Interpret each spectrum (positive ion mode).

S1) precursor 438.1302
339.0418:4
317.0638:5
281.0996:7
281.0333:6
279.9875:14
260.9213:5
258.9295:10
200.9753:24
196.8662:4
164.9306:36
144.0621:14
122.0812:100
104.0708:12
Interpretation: No formula scored well. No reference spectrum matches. Observed at 19 s.

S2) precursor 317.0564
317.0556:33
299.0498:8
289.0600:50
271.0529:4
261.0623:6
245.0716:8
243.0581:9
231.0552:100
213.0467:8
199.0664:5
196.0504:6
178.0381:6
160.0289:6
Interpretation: Precursor loses CO to 289.0600, C3H2O3 to 231.0552. Ranked ion formulas (unconfirmed): C16H14O5P+ (88% of fragment height). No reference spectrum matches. Observed at 21 s.

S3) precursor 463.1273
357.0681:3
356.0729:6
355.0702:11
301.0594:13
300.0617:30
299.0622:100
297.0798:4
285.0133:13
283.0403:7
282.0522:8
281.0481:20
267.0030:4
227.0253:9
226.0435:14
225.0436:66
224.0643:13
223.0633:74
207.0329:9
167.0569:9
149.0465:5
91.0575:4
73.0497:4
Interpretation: No formula scored well. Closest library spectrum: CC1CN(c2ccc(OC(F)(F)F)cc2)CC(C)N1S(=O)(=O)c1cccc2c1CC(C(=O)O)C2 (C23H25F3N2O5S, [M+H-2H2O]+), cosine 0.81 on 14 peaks; too weak to name it. Observed at 467 s.

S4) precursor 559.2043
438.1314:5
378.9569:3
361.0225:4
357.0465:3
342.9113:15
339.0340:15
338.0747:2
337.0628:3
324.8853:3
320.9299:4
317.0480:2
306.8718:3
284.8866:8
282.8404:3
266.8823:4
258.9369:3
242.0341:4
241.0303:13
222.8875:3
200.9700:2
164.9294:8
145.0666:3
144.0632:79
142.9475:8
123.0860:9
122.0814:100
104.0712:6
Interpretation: No formula scored well. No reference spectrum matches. Observed at 19 s.

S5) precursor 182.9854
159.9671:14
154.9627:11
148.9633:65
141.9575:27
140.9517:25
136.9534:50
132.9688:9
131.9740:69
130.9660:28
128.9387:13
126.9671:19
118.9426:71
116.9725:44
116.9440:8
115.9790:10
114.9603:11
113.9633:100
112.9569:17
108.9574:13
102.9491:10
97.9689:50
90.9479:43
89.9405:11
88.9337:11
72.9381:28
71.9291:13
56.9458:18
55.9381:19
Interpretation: Reads as inorganic or metal-containing ion. Estimated probability 0.80. Observed at 741 s.

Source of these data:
Organism: Malus domestica
Acquired on: maXis
Material: apple skin
